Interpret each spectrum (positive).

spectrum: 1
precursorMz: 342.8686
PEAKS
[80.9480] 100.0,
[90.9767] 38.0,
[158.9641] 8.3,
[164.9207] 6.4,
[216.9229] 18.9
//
Reads as inorganic or metal-containing ion. Estimated probability 0.80.

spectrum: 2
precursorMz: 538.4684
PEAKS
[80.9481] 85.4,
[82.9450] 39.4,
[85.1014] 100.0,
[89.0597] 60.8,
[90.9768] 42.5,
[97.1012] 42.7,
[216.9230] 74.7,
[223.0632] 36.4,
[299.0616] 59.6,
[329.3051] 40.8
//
The ion is C29H64NO7+. This scan alone may not settle the call.

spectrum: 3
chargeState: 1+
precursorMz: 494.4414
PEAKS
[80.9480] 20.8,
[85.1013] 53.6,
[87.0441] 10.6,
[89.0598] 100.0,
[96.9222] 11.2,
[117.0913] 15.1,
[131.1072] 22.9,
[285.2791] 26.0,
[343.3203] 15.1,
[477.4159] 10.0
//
Tentatively CCCCCCCCCCCCCCOCC(C)OCC(C)OCC(C)OCCOCCO or a related isomer (C27H56O6, [M+NH4]+). Estimated probability 0.51.
Peak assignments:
85.1013 C6H13+
87.0441 C4H7O2+
117.0913 C6H13O2+
131.1072 C7H15O2+
477.4159 C27H57O6+ (NH3 lost)
Structure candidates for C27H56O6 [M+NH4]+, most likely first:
CCCCCCCCCCCCCCOCC(C)OCC(C)OCC(C)OCCOCCO 0.25
CCCCCCCCCCCCCCOCCOCCOCC(C)OCCOCCOCC (in silico) 0.04
not listed 0.71

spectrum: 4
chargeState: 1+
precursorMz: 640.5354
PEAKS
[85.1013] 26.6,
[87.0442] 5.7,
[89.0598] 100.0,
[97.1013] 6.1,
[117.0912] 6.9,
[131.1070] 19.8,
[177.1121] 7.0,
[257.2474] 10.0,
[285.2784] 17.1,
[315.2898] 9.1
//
Ion C34H74NO9+, likely [M+NH4]+ of C34H70O9; structure open. Estimated probability 0.96.
Peak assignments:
85.1013 C6H13+
87.0442 C4H7O2+
97.1013 C7H13+
117.0912 C6H13O2+
131.1070 C7H15O2+
257.2474 C16H33O2+
285.2784 C18H37O2+
315.2898 C19H39O3+
Structure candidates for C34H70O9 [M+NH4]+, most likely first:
CCCCCCCCCCCCOCC(C)OCC(C)OCC(C)OCC(C)OCC(C)OCC(C)OCCOCCO 0.10
not listed 0.90

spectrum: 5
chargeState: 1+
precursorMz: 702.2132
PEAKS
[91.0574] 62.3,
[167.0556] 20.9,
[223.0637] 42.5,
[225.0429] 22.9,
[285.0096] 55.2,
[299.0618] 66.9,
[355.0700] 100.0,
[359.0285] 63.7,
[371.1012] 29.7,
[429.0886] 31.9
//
Reads as siloxane background ion. Estimated probability 0.95.

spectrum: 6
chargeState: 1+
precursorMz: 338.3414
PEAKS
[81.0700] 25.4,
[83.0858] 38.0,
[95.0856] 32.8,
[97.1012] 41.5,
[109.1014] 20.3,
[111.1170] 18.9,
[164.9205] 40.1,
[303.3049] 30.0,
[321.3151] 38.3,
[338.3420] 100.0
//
Ion C22H44NO+, likely [M+H]+ of C22H43NO; structure open. Estimated probability 0.95.
Peak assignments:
81.0700 C6H9+
83.0858 C6H11+
95.0856 C7H11+
97.1012 C7H13+
109.1014 C8H13+
111.1170 C8H15+
303.3049 C22H39+ (H2O + NH3 lost)
321.3151 C22H41O+ (NH3 lost)
338.3420 precursor

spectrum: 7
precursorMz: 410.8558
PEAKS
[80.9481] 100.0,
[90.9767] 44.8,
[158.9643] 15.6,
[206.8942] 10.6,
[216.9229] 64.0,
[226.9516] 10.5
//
Reads as inorganic or metal-containing ion. Estimated probability 0.80.

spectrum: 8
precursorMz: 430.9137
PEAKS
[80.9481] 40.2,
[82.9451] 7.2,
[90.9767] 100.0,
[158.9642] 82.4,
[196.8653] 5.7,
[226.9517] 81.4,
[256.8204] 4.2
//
Reads as inorganic or metal-containing ion. Estimated probability 0.80.

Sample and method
Acquired on: Q Exactive
Preparation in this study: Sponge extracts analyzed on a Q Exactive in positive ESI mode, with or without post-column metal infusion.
Material: sponge extract
Method: positive mode, V/Ca/Mg infusion
Study: 06102022 QE pos-mode
Keywords: sponge, metal, halogen
MassIVE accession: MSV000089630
